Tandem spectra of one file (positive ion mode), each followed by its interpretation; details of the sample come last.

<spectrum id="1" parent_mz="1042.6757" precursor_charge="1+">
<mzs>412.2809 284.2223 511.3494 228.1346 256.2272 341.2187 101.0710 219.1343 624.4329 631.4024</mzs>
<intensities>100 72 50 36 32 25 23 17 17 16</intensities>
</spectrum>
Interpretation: By mass alone: 101.0710 C4H9N2O+. Eluted at 6.9 min.

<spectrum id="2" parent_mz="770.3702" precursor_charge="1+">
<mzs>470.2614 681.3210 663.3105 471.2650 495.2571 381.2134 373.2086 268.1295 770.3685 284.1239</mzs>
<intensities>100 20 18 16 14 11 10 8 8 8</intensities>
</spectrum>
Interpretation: No annotation. Eluted at 1.9 min.

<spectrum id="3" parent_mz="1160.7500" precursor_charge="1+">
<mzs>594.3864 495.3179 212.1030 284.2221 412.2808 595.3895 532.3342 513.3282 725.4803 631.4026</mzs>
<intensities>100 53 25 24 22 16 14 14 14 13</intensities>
<ann>"" "" "C9H14N3O3+" "C16H30NO3+" "" "" "" "" "" ""</ann>
</spectrum>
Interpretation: Best ion formula, uncertain: C54H102N11O16+. Eluted at 6.7 min.

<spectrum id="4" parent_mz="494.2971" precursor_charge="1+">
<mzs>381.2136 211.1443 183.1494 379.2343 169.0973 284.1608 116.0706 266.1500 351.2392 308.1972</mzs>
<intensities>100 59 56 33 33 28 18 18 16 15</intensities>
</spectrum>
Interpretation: Formula candidates: C24H40N5O6+ (score 0.22, explains 96%). By mass alone: 169.0973 C8H13N2O2+, 116.0706 C5H10NO2+. Eluted at 2.1 min.

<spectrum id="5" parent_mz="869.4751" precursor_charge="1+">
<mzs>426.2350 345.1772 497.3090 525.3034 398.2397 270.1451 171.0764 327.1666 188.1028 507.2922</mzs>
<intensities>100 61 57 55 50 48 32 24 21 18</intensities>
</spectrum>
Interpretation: By mass alone: 171.0764 C7H11N2O3+. Eluted at 2.6 min.

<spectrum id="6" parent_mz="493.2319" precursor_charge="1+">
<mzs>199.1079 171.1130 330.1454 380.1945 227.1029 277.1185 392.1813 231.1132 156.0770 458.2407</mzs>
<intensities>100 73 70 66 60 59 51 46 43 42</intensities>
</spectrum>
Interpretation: By mass alone: 171.1130 C8H15N2O2+, 156.0770 C6H10N3O2+. Eluted at 2.3 min.

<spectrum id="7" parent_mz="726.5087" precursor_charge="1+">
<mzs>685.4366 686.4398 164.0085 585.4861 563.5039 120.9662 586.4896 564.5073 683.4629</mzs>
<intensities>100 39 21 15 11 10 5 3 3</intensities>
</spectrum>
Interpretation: Best ion formula, uncertain: C38H74NNaO8P+. Some main peaks are unassigned, so the spectrum may be mixed. Eluted at 10.7 min.

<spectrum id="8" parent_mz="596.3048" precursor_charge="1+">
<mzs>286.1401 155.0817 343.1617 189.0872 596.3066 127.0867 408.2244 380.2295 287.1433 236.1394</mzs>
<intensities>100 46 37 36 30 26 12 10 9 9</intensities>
<ann>"C12H20N3O5+" "C7H11N2O2+" "C14H23N4O6+" "C7H13N2O4+" "precursor" "C6H11N2O+" "" "" "" "C12H18N3O2+"</ann>
</spectrum>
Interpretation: C26H42N7O9+; most likely C26H41N7O9 as [M+H]+. No structure assigned. Likely class: Polypeptides. Eluted at 0.8 min.
Candidates for C26H41N7O9 [M+H]+, with the chance of each: CC(C)C(NC(=O)C1CCCN1C(=O)CN)C(=O)NCC(=O)N1CCCC1C(=O)N1CC(O)CC1C(=O)NCC(=O)O (in silico), p=0.13; something else, p=0.87

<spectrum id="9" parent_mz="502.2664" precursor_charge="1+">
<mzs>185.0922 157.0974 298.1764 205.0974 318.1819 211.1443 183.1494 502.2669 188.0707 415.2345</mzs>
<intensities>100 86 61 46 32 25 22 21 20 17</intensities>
<ann>"C8H13N2O3+" "C7H13N2O2+" "C14H24N3O4+" "C11H13N2O2+" "C17H24N3O3+" "C11H19N2O2+" "C10H19N2O+" "precursor" "C11H10NO2+" "C22H31N4O4+ (loss of C3H5NO2)"</ann>
</spectrum>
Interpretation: Best ion formula, uncertain: C25H36N5O6+. This scan alone may not settle the call. Eluted at 3.1 min.

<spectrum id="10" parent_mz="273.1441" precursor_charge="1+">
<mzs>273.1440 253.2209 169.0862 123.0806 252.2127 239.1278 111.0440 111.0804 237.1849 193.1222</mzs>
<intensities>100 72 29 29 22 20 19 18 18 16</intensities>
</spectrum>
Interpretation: By mass alone: 123.0806 C8H11O+, 111.0804 C7H11O+, 111.0440 C6H7O2+. Eluted at 6.5 min.

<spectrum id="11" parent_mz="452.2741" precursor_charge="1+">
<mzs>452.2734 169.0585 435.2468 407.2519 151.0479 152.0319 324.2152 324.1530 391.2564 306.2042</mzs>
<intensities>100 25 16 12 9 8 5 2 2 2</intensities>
<ann>"precursor" "C5H10N2NaO3+" "C21H36N2NaO6+ (loss of NH3)" "C20H36N2NaO5+ (loss of CH3NO)" "C5H8N2NaO2+" "C5H7NNaO3+" "C16H31NNaO4+" "C13H23N3NaO5+" "C20H36N2NaO4+ (loss of CH3NO2)" "C16H29NNaO3+"</ann>
</spectrum>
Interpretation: C21H39N3NaO6+; most likely C21H39N3O6 as [M+Na]+. No structure assigned. This ion alone may not settle the call. Eluted at 5.1 min.

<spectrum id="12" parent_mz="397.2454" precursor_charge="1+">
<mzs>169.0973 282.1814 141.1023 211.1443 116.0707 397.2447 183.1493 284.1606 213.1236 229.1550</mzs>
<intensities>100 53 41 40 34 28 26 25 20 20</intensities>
<ann>"C8H13N2O2+" "C14H24N3O3+" "C7H13N2O+" "C11H19N2O2+" "C5H10NO2+" "precursor" "C10H19N2O+" "C13H22N3O4+" "C10H17N2O3+" "C11H21N2O3+"</ann>
</spectrum>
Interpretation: Best ion formula, uncertain: C19H33N4O5+. Eluted at 2.0 min.

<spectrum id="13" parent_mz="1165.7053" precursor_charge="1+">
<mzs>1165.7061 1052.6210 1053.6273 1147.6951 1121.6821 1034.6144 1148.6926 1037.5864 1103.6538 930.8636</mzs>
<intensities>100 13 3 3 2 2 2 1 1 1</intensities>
<ann>"precursor" "" "" "C54H96N10NaO15+ (loss of H2O)" "" "" "" "" "" ""</ann>
</spectrum>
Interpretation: Best ion formula, uncertain: C54H98N10NaO16+. Eluted at 6.7 min.
Candidates for C54H98N10O16 [M+Na]+, with the chance of each: Pseudodesmin C, CCCCCCCC(O)CC(=O)NC(CC(C)C)C(=O)NC(CCC(N)=O)C(=O)NC(C(=O)NC(C(=O)NC(CC(C)C)C(=O)NC(CO)C(=O)NC(CC(C)C)C(=O)NC(CO)C(=O)NC(C(=O)O)C(C)CC)C(C)C)C(C)O, p=0.36; something else, p=0.64

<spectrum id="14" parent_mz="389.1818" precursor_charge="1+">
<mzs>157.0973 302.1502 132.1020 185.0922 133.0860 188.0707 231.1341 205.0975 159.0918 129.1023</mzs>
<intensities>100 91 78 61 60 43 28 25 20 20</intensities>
<ann>"C7H13N2O2+" "C16H20N3O3+ (loss of C3H5NO2)" "C6H14NO2+" "C8H13N2O3+" "" "C11H10NO2+" "C10H19N2O4+" "C11H13N2O2+" "C10H11N2+" ""</ann>
</spectrum>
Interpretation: [M+H]+ of C19H24N4O5; a weak lead is NC(CO)C(=O)N1CCCC1C(=O)NC(Cc1c[nH]c2ccccc12)C(=O)O or something close to it. Likely class: Carboxylic acids and derivatives. Eluted at 2.3 min.
Candidates for C19H24N4O5 [M+H]+, with the chance of each: NC(CO)C(=O)N1CCCC1C(=O)NC(Cc1c[nH]c2ccccc12)C(=O)O, p=0.29; something else, p=0.71

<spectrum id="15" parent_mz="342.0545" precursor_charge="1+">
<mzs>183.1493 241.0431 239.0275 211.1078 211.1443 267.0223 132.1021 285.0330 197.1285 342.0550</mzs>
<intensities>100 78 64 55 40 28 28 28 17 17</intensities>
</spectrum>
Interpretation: Best ion formula, uncertain: C16H12N3O4S+. Some main peaks are unassigned, so the spectrum may be mixed. Eluted at 3.5 min.

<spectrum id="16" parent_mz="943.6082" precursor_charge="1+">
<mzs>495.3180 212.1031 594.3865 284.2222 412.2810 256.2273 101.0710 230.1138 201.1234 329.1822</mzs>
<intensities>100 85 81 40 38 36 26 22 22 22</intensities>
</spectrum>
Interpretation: By mass alone: 101.0710 C4H9N2O+. Eluted at 6.4 min.

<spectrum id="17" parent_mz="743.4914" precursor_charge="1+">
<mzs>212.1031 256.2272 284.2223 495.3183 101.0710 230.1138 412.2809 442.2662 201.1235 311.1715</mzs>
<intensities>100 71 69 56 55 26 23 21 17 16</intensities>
<ann>"C9H14N3O3+" "C15H30NO2+" "C16H30NO3+" "" "C4H9N2O+" "C9H16N3O4+" "C21H38N3O5+" "" "C9H17N2O3+" ""</ann>
</spectrum>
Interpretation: Best ion formula, uncertain: C36H67N6O10+. Eluted at 6.1 min.

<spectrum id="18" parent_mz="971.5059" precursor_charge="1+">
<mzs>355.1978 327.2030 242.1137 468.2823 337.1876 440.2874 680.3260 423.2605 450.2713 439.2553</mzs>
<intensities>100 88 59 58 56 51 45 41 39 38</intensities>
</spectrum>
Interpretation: No annotation. Eluted at 3.4 min.

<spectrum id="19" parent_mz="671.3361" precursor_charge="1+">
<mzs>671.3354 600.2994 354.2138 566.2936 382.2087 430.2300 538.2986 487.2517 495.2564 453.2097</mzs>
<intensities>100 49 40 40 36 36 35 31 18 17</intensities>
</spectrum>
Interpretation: No confident match or formula. Eluted at 1.5 min.

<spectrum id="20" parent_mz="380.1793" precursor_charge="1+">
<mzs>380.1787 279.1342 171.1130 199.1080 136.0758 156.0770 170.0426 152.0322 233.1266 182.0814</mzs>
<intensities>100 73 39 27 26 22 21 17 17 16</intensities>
<ann>"precursor" "" "C8H15N2O2+" "C9H15N2O3+" "C8H10NO+" "C6H10N3O2+" "" "" "" "C9H12NO3+"</ann>
</spectrum>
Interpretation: Best ion formula, uncertain: C13H26N5O8+. Possibly formed in the source. Eluted at 0.8 min.

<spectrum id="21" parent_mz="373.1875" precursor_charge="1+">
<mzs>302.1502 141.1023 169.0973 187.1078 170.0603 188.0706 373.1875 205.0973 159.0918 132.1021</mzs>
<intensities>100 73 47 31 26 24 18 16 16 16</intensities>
<ann>"C16H20N3O3+ (loss of C3H5NO)" "C7H13N2O+" "C8H13N2O2+" "C8H15N2O3+" "C11H8NO+" "C11H10NO2+" "precursor" "C11H13N2O2+" "C10H11N2+" "C6H14NO2+"</ann>
</spectrum>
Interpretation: [M+H]+ of C19H24N4O4; a weak lead is CC(N)C(=O)N1CCCC1C(=O)NC(Cc1c[nH]c2ccccc12)C(=O)O or something close to it. Eluted at 2.4 min.
Candidates for C19H24N4O4 [M+H]+, with the chance of each: CC(N)C(=O)N1CCCC1C(=O)NC(Cc1c[nH]c2ccccc12)C(=O)O, p=0.37; something else, p=0.63

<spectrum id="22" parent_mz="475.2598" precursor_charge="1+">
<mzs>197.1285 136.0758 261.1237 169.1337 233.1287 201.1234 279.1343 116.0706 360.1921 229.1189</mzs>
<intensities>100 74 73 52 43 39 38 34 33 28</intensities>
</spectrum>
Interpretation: By mass alone: 169.1337 C9H17N2O+, 136.0758 C8H10NO+, 116.0706 C5H10NO2+. Eluted at 2.3 min.

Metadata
Organism or sample type: Pseudomonas sp. GM24
MS platform: Q Exactive
Study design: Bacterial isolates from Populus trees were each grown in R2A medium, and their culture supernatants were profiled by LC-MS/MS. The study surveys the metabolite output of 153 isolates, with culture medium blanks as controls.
Sample metadata: medium: R2A; extract: methanol-water (1:1); method: C18 reverse phase, positive mode, Q Exactive; material: culture supernatant; strain: Pseudomonas sp. GM24
Dataset: Populus trees 153 microbial isolates
Repository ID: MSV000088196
